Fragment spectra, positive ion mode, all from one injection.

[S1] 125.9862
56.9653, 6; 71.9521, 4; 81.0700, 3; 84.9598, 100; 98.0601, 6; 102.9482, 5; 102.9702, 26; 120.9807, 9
Reads as calcium adduct ion (CaC3H4NO2+). Confidence 0.65. Observed at 0.8 min.

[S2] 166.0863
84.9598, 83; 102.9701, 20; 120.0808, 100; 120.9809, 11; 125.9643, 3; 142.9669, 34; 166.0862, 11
Likely Phenylalanine, NC(Cc1ccccc1)C(=O)O (C9H11NO2, [M+H]+). Much of the strong signal is not assigned to this ion. Observed at 0.8 min.

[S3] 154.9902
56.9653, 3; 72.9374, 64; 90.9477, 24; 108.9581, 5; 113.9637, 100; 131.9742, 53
Likely inorganic or metal-containing ion. Confidence 0.80. Observed at 0.8 min.

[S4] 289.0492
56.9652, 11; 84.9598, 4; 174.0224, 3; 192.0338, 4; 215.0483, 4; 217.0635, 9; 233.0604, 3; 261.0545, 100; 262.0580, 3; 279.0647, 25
Tentative composition C18H9O4+. A better scan would help confirm this. Confidence 0.70. Observed at 0.9 min.

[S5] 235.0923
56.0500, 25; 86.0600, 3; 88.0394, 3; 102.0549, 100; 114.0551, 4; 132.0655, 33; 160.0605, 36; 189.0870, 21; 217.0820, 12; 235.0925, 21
Fragments: 160.0605 C6H10NO4+, 102.0549 C4H8NO2+. Likely Ethylenediaminetriacetic acid, O=C(O)CNCCN(CC(=O)O)CC(=O)O (C8H14N2O6, [M+H]+). Confidence 0.71. Observed at 0.9 min.
Ranked candidates for C8H14N2O6 [M+H]+: Ethylenediaminetriacetic acid, O=C(O)CNCCN(CC(=O)O)CC(=O)O, p=0.71; none of these, p=0.29

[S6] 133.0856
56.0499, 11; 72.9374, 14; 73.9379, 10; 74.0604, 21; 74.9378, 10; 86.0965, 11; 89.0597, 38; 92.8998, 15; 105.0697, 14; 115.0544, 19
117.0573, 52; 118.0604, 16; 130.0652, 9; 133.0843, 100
By mass alone: 89.0597 C4H9O2+, 74.0604 C3H8NO+, 56.0499 C3H6N+. Possible markers: 89.0597 (polyethylene glycol unit). Observed at 0.9 min.

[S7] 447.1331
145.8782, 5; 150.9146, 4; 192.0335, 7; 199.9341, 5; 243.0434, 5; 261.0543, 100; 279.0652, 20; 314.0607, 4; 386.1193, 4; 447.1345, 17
Tentative composition C28H19N2O4+. A better scan would help confirm this. Confidence 0.80. Observed at 0.9 min.

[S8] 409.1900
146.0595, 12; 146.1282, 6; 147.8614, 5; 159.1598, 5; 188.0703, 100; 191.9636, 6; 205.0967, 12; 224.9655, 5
By mass alone: 146.1282 C6H16N3O+, 146.0595 C9H8NO+. Observed at 0.9 min.

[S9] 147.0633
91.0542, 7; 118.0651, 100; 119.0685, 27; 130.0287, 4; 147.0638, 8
No annotation. Observed at 1.0 min.

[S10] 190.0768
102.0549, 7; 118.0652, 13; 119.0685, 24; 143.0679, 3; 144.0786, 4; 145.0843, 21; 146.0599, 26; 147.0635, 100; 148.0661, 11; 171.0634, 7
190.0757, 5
Likely siloxane background ion. Confidence 0.95. Observed at 1.0 min.

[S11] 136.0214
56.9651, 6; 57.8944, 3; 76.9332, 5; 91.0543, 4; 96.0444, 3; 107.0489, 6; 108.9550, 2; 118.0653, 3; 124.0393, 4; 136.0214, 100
Tentative composition C7H6NS+. A better scan would help confirm this. Observed at 1.0 min.

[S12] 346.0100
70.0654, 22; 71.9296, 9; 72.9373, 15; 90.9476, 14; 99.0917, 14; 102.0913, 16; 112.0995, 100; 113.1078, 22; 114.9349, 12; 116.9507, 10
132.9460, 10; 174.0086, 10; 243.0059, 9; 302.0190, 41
Reads as iron adduct ion (FeC10H14N2O8+). Confidence 0.61. Observed at 1.1 min.

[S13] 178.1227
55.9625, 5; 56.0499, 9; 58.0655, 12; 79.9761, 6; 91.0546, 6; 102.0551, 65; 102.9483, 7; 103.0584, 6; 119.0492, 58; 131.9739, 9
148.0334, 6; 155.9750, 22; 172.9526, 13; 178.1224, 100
Ion formula C11H16NO+; adduct and structure open. A better scan would help confirm this. Observed at 1.1 min.

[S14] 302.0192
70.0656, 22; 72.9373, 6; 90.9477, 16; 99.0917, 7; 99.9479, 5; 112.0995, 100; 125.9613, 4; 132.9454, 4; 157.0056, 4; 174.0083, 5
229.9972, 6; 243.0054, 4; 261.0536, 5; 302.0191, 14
By mass alone: 99.0917 C5H11N2+, 70.0656 C4H8N+. Possible markers: 70.0656 (proline immonium). Observed at 1.1 min.

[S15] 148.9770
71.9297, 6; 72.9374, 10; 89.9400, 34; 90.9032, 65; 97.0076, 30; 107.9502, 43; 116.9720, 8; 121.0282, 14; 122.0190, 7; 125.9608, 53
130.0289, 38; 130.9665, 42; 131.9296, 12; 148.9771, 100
Likely inorganic or metal-containing ion. Confidence 0.80. Observed at 1.1 min.

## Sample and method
Species: Homo sapiens
Instrument: Q Exactive
Study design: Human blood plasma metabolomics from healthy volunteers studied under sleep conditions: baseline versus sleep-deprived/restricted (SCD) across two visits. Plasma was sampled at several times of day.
Extract: methanol-water (4:1)
Material: blood plasma
Sampling clock time: 5:20
Clinical group: sleep deprivation
Method: C18 positive mode Q Exactive
Time: Visit1
Project: ONR Primary - Human-Plasma
